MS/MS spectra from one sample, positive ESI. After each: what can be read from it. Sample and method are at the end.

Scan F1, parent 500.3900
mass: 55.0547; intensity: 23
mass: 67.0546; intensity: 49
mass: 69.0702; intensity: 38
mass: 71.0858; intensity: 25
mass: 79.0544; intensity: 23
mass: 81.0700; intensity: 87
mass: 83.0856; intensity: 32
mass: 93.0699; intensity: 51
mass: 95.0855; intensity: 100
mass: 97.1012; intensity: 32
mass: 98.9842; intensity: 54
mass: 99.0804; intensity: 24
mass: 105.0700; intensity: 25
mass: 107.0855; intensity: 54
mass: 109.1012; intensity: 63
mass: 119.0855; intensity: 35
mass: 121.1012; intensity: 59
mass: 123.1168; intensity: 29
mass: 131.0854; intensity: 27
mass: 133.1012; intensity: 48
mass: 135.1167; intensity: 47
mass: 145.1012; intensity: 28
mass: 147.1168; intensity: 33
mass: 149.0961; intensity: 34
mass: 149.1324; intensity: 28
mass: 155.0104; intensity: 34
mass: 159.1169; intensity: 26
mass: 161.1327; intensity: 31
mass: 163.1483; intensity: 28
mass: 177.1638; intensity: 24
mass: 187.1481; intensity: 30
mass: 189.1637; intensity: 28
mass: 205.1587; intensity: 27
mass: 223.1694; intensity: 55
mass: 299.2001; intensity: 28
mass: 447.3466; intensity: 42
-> By mass alone: 163.1483 C12H19+, 161.1327 C12H17+, 159.1169 C12H15+, 149.1324 C11H17+, 147.1168 C11H15+, 145.1012 C11H13+, 135.1167 C10H15+, 133.1012 C10H13+, 131.0854 C10H11+, 123.1168 C9H15+, 119.0855 C9H11+, 109.1012 C8H13+, 107.0855 C8H11+, 105.0700 C8H9+, 97.1012 C7H13+, 95.0855 C7H11+, 93.0699 C7H9+, 83.0856 C6H11+, 81.0700 C6H9+, 79.0544 C6H7+, 71.0858 C5H11+, 69.0702 C5H9+, 67.0546 C5H7+, 55.0547 C4H7+. Formula: undetermined. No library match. Observed at 5.5 min.

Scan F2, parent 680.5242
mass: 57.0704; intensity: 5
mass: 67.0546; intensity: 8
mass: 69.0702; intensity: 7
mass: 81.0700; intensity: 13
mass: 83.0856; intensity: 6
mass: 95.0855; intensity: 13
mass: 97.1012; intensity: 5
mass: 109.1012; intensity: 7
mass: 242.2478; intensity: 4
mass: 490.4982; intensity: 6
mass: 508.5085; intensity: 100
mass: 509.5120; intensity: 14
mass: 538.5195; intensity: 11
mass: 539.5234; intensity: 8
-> By mass alone: 109.1012 C8H13+, 97.1012 C7H13+, 95.0855 C7H11+, 83.0856 C6H11+, 81.0700 C6H9+, 69.0702 C5H9+, 67.0546 C5H7+, 57.0704 C4H9+. Tentative formulas, best first: C43H70NO5+ (95% of fragment height). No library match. Observed at 5.5 min.

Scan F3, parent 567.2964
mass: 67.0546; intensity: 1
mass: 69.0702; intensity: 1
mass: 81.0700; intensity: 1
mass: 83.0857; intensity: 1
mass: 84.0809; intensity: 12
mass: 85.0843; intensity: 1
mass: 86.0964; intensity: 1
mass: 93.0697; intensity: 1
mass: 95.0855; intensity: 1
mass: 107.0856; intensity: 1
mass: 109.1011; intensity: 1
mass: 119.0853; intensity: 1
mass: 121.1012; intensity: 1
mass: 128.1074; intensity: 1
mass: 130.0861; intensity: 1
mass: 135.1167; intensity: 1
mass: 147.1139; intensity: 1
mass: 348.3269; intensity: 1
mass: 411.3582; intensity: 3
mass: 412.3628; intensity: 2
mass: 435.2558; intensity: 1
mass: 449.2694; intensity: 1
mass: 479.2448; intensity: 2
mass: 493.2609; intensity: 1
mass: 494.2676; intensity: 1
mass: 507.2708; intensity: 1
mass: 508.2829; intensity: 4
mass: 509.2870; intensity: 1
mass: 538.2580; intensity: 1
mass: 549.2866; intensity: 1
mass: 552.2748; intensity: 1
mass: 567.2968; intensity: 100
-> By mass alone: 109.1011 C8H13+, 107.0856 C8H11+, 95.0855 C7H11+, 86.0964 C5H12N+, 84.0809 C5H10N+, 83.0857 C6H11+, 81.0700 C6H9+, 69.0702 C5H9+, 67.0546 C5H7+. Commonly read as 84.0809 (lysine or pipecolate immonium), though other structures fit. Formula: undetermined. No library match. Observed at 5.5 min.

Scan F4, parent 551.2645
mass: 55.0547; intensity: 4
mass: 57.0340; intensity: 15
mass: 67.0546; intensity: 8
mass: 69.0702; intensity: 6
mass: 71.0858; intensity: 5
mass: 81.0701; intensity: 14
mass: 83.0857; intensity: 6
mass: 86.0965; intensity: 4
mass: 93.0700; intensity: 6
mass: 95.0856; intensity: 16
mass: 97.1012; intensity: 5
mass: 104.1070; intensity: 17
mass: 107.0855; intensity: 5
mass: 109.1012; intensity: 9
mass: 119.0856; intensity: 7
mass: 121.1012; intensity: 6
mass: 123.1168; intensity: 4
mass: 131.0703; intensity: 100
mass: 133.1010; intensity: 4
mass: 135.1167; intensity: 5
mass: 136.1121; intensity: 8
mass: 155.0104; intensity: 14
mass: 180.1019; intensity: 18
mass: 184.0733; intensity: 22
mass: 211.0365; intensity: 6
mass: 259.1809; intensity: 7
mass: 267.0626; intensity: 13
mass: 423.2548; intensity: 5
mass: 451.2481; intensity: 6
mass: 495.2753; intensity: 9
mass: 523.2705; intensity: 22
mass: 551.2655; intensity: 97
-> Mass differences fit CO to 523.2705. By mass alone: 136.1121 C9H14N+, 119.0856 C9H11+, 109.1012 C8H13+, 107.0855 C8H11+, 104.1070 C5H14NO+, 95.0856 C7H11+, 93.0700 C7H9+, 83.0857 C6H11+, 81.0701 C6H9+, 69.0702 C5H9+, 67.0546 C5H7+, 57.0340 C3H5O+. Commonly read as 104.1070 (choline), though other structures fit. Formula: undetermined. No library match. Observed at 5.5 min.

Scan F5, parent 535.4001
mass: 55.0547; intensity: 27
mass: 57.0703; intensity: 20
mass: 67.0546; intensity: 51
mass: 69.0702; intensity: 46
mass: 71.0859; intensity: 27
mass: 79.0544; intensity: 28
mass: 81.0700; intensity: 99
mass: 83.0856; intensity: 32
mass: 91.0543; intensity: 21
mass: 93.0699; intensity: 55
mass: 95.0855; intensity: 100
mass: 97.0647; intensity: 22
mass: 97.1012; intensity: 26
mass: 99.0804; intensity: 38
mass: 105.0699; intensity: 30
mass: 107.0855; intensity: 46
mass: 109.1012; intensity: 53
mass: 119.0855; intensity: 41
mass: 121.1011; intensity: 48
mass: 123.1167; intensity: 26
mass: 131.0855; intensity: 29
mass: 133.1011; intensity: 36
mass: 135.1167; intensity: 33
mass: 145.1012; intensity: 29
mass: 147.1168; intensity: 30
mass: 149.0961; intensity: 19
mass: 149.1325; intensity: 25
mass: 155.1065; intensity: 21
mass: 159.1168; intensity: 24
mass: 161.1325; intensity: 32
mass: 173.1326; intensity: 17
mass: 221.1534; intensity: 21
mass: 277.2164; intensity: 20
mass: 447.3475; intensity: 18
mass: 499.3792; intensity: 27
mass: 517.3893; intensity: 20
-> Likely formula C32H54O6 ([M+H]+, ion C32H55O6+). Confidence 0.73. Observed at 5.5 min.
Peak formulas, by exact mass: m/z 55.0547 C4H7+ | m/z 57.0703 C4H9+ | m/z 67.0546 C5H7+ | m/z 69.0702 C5H9+ | m/z 71.0859 C5H11+ | m/z 79.0544 C6H7+ | m/z 81.0700 C6H9+ | m/z 83.0856 C6H11+ | m/z 91.0543 C7H7+ | m/z 93.0699 C7H9+ | m/z 95.0855 C7H11+ | m/z 97.0647 C6H9O+ | m/z 97.1012 C7H13+ | m/z 99.0804 C6H11O+ | m/z 105.0699 C8H9+ | m/z 107.0855 C8H11+ | m/z 109.1012 C8H13+ | m/z 119.0855 C9H11+ | m/z 123.1167 C9H15+ | m/z 131.0855 C10H11+ | m/z 133.1011 C10H13+ | m/z 135.1167 C10H15+ | m/z 145.1012 C11H13+ | m/z 147.1168 C11H15+ | m/z 149.0961 C10H13O+ | m/z 149.1325 C11H17+ | m/z 155.1065 C9H15O2+ | m/z 159.1168 C12H15+ | m/z 161.1325 C12H17+ | m/z 173.1326 C13H17+ | m/z 221.1534 C14H21O2+ | m/z 277.2164 C18H29O2+ | m/z 447.3475 C28H47O4+ | m/z 499.3792 C32H51O4+ | m/z 517.3893 C32H53O5+
Ranked candidates for C32H54O6 [M+H]+: 0.21 C=CC=CC(C)C1OC(=O)CCC=CC(C)C(O)CC(O)C=CC(C)C(O)C(C)CC(C)CCC(O)C1C | 0.03 C=CC=CC(C)C(O)C(C)C1CCC(C)CC(C)C(O)C(C)C=CC(O)CC(O)C(C)C=CCCC(=O)O1 | 0.76 other

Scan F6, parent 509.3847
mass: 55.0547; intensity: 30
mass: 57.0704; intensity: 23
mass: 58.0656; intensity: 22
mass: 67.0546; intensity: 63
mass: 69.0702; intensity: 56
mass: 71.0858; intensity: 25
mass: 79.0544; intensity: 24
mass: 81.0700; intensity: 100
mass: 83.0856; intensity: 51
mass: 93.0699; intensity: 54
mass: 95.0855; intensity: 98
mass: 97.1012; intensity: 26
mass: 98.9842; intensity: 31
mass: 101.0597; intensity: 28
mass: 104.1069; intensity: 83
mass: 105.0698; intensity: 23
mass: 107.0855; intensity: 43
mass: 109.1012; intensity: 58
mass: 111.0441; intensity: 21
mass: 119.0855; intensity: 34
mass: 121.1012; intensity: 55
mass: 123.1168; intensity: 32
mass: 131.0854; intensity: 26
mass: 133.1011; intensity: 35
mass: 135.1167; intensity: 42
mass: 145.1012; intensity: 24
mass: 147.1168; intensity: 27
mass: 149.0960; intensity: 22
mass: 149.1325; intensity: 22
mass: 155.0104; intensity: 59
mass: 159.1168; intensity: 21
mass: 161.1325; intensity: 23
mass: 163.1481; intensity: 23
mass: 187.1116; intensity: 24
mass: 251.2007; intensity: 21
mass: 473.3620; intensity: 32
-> Mass differences fit 2 H2O to 473.3620. By mass alone: 163.1481 C12H19+, 161.1325 C12H17+, 159.1168 C12H15+, 149.1325 C11H17+, 147.1168 C11H15+, 145.1012 C11H13+, 135.1167 C10H15+, 133.1011 C10H13+, 131.0854 C10H11+, 123.1168 C9H15+, 119.0855 C9H11+, 109.1012 C8H13+, 107.0855 C8H11+, 105.0698 C8H9+, 104.1069 C5H14NO+, 97.1012 C7H13+, 95.0855 C7H11+, 93.0699 C7H9+, 83.0856 C6H11+, 81.0700 C6H9+, 79.0544 C6H7+, 71.0858 C5H11+, 69.0702 C5H9+, 67.0546 C5H7+, 58.0656 C3H8N+, 57.0704 C4H9+, 55.0547 C4H7+. Commonly read as 104.1069 (choline), though other structures fit. Formula: undetermined. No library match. Observed at 5.5 min.

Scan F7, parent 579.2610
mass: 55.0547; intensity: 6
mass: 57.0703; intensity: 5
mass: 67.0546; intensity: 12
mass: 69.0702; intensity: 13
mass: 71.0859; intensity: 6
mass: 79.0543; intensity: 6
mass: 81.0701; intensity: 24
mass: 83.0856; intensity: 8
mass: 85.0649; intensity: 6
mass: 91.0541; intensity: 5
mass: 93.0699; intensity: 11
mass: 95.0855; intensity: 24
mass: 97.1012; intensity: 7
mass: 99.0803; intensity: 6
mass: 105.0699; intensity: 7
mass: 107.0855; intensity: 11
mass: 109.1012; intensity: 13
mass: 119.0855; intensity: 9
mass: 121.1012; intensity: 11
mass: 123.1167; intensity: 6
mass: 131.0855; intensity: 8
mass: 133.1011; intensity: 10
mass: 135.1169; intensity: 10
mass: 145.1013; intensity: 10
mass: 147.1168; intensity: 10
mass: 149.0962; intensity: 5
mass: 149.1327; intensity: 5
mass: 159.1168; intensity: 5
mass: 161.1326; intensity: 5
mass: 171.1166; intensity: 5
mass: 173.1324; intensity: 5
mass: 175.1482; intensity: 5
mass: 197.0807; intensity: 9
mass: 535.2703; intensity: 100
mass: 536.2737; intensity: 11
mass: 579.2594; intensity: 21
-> Ion formula probably C34H35N4O5+. This scan alone may not settle the call. Confidence 0.67. Observed at 5.6 min.
Peak formulas, by exact mass: m/z 55.0547 C4H7+ | m/z 57.0703 C4H9+ | m/z 67.0546 C5H7+ | m/z 69.0702 C5H9+ | m/z 71.0859 C5H11+ | m/z 79.0543 C6H7+ | m/z 81.0701 C6H9+ | m/z 83.0856 C6H11+ | m/z 85.0649 C5H9O+ | m/z 91.0541 C7H7+ | m/z 93.0699 C7H9+ | m/z 95.0855 C7H11+ | m/z 97.1012 C7H13+ | m/z 99.0803 C6H11O+ | m/z 105.0699 C8H9+ | m/z 107.0855 C8H11+ | m/z 109.1012 C8H13+ | m/z 119.0855 C9H11+ | m/z 123.1167 C9H15+ | m/z 131.0855 C10H11+ | m/z 133.1011 C10H13+ | m/z 135.1169 C10H15+ | m/z 145.1013 C11H13+ | m/z 147.1168 C11H15+ | m/z 149.0962 C10H13O+ | m/z 149.1327 C11H17+ | m/z 159.1168 C12H15+ | m/z 161.1326 C12H17+ | m/z 171.1166 C13H15+ | m/z 173.1324 C13H17+ | m/z 175.1482 C13H19+ | m/z 535.2703 C33H35N4O3+ | m/z 579.2594 C34H35N4O5+ (precursor)

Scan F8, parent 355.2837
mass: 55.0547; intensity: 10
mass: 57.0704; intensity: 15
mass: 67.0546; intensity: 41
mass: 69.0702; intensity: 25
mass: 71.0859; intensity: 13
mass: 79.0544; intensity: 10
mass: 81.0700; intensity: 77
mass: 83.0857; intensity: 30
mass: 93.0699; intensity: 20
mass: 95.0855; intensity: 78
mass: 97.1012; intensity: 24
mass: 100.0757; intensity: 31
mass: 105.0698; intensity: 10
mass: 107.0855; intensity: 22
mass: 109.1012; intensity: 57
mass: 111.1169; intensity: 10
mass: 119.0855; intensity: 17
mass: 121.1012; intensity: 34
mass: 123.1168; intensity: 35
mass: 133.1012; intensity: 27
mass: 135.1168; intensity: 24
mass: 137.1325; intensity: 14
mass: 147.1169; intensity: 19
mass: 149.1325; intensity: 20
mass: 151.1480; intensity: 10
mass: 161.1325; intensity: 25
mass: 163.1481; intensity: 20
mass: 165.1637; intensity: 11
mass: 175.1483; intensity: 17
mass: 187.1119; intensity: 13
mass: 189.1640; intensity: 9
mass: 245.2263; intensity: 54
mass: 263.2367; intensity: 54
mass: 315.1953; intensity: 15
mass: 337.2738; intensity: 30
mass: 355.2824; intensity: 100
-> Likely formula C21H38O4 ([M+H]+, ion C21H39O4+). Confidence 0.97. Observed at 5.6 min.
Peak formulas, by exact mass: m/z 55.0547 C4H7+ | m/z 57.0704 C4H9+ | m/z 67.0546 C5H7+ | m/z 69.0702 C5H9+ | m/z 71.0859 C5H11+ | m/z 79.0544 C6H7+ | m/z 81.0700 C6H9+ | m/z 83.0857 C6H11+ | m/z 93.0699 C7H9+ | m/z 95.0855 C7H11+ | m/z 97.1012 C7H13+ | m/z 105.0698 C8H9+ | m/z 107.0855 C8H11+ | m/z 109.1012 C8H13+ | m/z 111.1169 C8H15+ | m/z 119.0855 C9H11+ | m/z 123.1168 C9H15+ | m/z 133.1012 C10H13+ | m/z 135.1168 C10H15+ | m/z 137.1325 C10H17+ | m/z 147.1169 C11H15+ | m/z 149.1325 C11H17+ | m/z 151.1480 C11H19+ | m/z 161.1325 C12H17+ | m/z 163.1481 C12H19+ | m/z 165.1637 C12H21+ | m/z 175.1483 C13H19+ | m/z 187.1119 C13H15O+ | m/z 189.1640 C14H21+ | m/z 245.2263 C18H29+ | m/z 263.2367 C18H31O+ | m/z 337.2738 C21H37O3+ | m/z 355.2824 C21H39O4+ (precursor)

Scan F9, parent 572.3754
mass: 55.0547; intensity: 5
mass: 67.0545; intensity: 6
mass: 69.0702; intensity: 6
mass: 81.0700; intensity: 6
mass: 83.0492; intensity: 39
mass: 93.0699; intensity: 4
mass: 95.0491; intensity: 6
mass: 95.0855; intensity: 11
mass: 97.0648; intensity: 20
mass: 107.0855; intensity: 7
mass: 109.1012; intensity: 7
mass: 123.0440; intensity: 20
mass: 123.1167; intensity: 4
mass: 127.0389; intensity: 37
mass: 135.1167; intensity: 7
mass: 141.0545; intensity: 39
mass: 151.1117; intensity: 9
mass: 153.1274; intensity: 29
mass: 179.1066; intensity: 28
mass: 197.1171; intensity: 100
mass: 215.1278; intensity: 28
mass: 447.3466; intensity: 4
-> Likely formula C30H50O9 ([M+NH4]+, ion C30H54NO9+). Confidence 0.83. Observed at 5.6 min.
Peak formulas, by exact mass: m/z 55.0547 C4H7+ | m/z 67.0545 C5H7+ | m/z 69.0702 C5H9+ | m/z 81.0700 C6H9+ | m/z 83.0492 C5H7O+ | m/z 93.0699 C7H9+ | m/z 95.0491 C6H7O+ | m/z 95.0855 C7H11+ | m/z 97.0648 C6H9O+ | m/z 107.0855 C8H11+ | m/z 109.1012 C8H13+ | m/z 123.0440 C7H7O2+ | m/z 123.1167 C9H15+ | m/z 127.0389 C6H7O3+ | m/z 135.1167 C10H15+ | m/z 141.0545 C7H9O3+ | m/z 151.1117 C10H15O+ | m/z 153.1274 C10H17O+ | m/z 179.1066 C11H15O2+ | m/z 197.1171 C11H17O3+ | m/z 215.1278 C11H19O4+ | m/z 447.3466 C28H47O4+

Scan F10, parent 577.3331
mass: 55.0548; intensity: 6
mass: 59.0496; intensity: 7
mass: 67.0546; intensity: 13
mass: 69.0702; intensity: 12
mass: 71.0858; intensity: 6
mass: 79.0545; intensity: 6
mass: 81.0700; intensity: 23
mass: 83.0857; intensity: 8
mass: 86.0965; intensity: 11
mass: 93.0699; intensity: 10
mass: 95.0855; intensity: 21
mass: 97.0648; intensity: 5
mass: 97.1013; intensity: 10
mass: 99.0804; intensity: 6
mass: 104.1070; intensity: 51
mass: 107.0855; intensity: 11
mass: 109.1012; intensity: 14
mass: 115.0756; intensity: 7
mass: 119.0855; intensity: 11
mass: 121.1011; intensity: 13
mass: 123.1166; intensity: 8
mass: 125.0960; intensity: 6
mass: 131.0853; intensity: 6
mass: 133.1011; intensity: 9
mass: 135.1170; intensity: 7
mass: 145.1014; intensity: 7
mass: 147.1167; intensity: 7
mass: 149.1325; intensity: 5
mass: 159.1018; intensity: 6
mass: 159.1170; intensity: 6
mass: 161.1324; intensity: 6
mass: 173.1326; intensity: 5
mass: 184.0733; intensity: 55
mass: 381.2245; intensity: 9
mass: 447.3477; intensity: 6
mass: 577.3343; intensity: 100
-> By mass alone: 173.1326 C13H17+, 161.1324 C12H17+, 159.1170 C12H15+, 149.1325 C11H17+, 147.1167 C11H15+, 145.1014 C11H13+, 135.1170 C10H15+, 133.1011 C10H13+, 131.0853 C10H11+, 123.1166 C9H15+, 119.0855 C9H11+, 109.1012 C8H13+, 107.0855 C8H11+, 104.1070 C5H14NO+, 97.1013 C7H13+, 95.0855 C7H11+, 93.0699 C7H9+, 86.0965 C5H12N+, 83.0857 C6H11+, 81.0700 C6H9+, 79.0545 C6H7+, 71.0858 C5H11+, 69.0702 C5H9+, 67.0546 C5H7+, 59.0496 C3H7O+, 55.0548 C4H7+. Commonly read as 104.1070 (choline), though other structures fit. Formula: undetermined. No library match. Observed at 5.6 min.

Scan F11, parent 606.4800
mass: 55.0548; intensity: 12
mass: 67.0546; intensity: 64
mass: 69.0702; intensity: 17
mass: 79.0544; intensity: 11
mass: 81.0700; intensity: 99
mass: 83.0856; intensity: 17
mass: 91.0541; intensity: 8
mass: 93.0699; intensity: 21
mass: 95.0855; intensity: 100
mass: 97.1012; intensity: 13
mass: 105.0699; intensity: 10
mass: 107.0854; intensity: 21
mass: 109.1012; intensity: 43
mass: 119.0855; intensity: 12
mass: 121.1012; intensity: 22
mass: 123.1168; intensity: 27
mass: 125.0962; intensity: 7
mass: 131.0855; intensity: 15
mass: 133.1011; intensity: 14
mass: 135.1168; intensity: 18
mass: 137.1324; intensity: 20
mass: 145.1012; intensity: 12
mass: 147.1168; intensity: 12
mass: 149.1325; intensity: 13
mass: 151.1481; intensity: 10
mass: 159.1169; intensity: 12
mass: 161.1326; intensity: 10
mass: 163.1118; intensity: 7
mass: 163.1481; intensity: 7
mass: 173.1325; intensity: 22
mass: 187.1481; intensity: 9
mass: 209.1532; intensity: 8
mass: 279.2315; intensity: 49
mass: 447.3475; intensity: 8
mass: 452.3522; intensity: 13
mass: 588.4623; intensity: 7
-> By mass alone: 173.1325 C13H17+, 163.1481 C12H19+, 161.1326 C12H17+, 159.1169 C12H15+, 151.1481 C11H19+, 149.1325 C11H17+, 147.1168 C11H15+, 145.1012 C11H13+, 137.1324 C10H17+, 135.1168 C10H15+, 133.1011 C10H13+, 131.0855 C10H11+, 123.1168 C9H15+, 119.0855 C9H11+, 109.1012 C8H13+, 107.0854 C8H11+, 105.0699 C8H9+, 97.1012 C7H13+, 95.0855 C7H11+, 93.0699 C7H9+, 91.0541 C7H7+, 83.0856 C6H11+, 81.0700 C6H9+, 79.0544 C6H7+, 69.0702 C5H9+, 67.0546 C5H7+, 55.0548 C4H7+. Formula: undetermined. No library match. Observed at 5.6 min.

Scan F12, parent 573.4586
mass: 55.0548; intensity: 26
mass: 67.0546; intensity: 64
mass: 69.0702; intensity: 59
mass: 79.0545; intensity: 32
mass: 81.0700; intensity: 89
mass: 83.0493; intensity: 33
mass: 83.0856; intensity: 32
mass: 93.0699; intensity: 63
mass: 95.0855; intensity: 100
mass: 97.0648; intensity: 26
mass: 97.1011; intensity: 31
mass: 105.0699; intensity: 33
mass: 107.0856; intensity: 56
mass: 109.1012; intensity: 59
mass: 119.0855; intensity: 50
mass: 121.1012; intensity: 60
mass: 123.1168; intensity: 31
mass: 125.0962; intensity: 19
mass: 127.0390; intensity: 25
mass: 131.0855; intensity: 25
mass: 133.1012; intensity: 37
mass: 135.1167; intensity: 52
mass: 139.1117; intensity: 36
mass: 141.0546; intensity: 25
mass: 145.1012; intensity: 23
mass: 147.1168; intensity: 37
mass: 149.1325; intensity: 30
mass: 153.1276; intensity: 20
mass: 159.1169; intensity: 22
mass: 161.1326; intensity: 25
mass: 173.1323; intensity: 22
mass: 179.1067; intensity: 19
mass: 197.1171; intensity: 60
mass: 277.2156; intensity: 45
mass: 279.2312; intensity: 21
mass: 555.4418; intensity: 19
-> By mass alone: 173.1323 C13H17+, 161.1326 C12H17+, 159.1169 C12H15+, 149.1325 C11H17+, 147.1168 C11H15+, 145.1012 C11H13+, 135.1167 C10H15+, 133.1012 C10H13+, 131.0855 C10H11+, 123.1168 C9H15+, 119.0855 C9H11+, 109.1012 C8H13+, 107.0856 C8H11+, 105.0699 C8H9+, 97.1011 C7H13+, 95.0855 C7H11+, 93.0699 C7H9+, 83.0856 C6H11+, 81.0700 C6H9+, 79.0545 C6H7+, 69.0702 C5H9+, 67.0546 C5H7+, 55.0548 C4H7+. Formula: undetermined. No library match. Observed at 5.6 min.

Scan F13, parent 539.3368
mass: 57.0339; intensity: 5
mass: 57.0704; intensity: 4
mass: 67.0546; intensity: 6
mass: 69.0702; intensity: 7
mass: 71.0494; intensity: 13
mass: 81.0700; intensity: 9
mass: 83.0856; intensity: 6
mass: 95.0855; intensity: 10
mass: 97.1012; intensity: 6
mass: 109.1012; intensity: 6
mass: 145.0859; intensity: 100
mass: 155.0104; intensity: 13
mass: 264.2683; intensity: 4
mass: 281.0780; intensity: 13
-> Ion formula probably C26H52O9P+. Observed at 5.6 min.
Peak formulas, by exact mass: m/z 57.0339 C3H5O+ | m/z 57.0704 C4H9+ | m/z 67.0546 C5H7+ | m/z 69.0702 C5H9+ | m/z 71.0494 C4H7O+ | m/z 81.0700 C6H9+ | m/z 83.0856 C6H11+ | m/z 95.0855 C7H11+ | m/z 97.1012 C7H13+ | m/z 109.1012 C8H13+ | m/z 145.0859 C7H13O3+ | m/z 155.0104 C3H8O5P+ | m/z 281.0780 C10H18O7P+

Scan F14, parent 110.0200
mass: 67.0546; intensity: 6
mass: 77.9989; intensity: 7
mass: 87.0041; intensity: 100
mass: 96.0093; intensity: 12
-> Probably not a sample metabolite as such: magnesium adduct ion, MgC2H4N3O+. This scan alone may not settle the call. Confidence 0.88. Observed at 5.6 min.

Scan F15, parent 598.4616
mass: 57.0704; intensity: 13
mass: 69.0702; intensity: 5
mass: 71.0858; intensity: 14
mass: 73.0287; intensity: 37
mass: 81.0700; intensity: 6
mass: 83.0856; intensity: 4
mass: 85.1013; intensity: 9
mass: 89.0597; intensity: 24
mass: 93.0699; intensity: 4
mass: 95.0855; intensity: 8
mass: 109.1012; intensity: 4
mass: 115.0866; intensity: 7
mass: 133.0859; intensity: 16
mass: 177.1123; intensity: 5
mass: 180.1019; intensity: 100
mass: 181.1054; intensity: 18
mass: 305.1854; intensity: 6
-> Ion formula probably C31H65O10+. The selected precursor is its M+1 isotope peak. Observed at 5.6 min.

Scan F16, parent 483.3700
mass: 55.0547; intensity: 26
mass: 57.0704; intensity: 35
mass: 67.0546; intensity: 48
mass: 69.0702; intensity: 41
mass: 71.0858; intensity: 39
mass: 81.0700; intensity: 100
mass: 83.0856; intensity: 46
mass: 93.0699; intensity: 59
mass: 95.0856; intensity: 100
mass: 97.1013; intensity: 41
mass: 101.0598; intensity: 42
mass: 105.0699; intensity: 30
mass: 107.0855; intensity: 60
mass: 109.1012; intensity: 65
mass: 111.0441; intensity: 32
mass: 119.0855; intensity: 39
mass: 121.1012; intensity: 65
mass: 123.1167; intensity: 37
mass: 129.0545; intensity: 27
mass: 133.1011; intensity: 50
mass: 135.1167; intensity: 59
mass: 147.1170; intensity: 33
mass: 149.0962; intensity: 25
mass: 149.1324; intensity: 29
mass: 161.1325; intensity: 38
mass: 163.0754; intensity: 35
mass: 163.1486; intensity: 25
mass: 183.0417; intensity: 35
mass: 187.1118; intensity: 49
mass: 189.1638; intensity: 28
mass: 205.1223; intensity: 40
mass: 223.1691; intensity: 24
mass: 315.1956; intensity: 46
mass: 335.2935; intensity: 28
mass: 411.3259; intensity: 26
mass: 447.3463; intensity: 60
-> Ion formula probably C28H51O6+. This ion alone may not settle the call. Confidence 0.63. Observed at 5.6 min.
Peak formulas, by exact mass: m/z 55.0547 C4H7+ | m/z 57.0704 C4H9+ | m/z 67.0546 C5H7+ | m/z 69.0702 C5H9+ | m/z 71.0858 C5H11+ | m/z 81.0700 C6H9+ | m/z 83.0856 C6H11+ | m/z 93.0699 C7H9+ | m/z 95.0856 C7H11+ | m/z 97.1013 C7H13+ | m/z 101.0598 C5H9O2+ | m/z 105.0699 C8H9+ | m/z 107.0855 C8H11+ | m/z 109.1012 C8H13+ | m/z 111.0441 C6H7O2+ | m/z 119.0855 C9H11+ | m/z 123.1167 C9H15+ | m/z 129.0545 C6H9O3+ | m/z 133.1011 C10H13+ | m/z 135.1167 C10H15+ | m/z 147.1170 C11H15+ | m/z 149.0962 C10H13O+ | m/z 149.1324 C11H17+ | m/z 161.1325 C12H17+ | m/z 163.0754 C10H11O2+ | m/z 163.1486 C12H19+ | m/z 187.1118 C13H15O+ | m/z 189.1638 C14H21+ | m/z 205.1223 C13H17O2+ | m/z 223.1691 C14H23O2+ | m/z 335.2935 C22H39O2+ | m/z 411.3259 C28H43O2+ | m/z 447.3463 C28H47O4+

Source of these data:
Organism or sample type: Homo sapiens
Mass spectrometer: Q Exactive
Study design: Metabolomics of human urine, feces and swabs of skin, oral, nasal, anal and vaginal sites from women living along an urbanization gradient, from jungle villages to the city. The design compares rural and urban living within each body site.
Sample: method: C18 positive ESI, Q Exactive; material: feces; extract: ethanol-water (9:1); clinical group: healthy
Dataset: Amerindians UrbanizationGradient
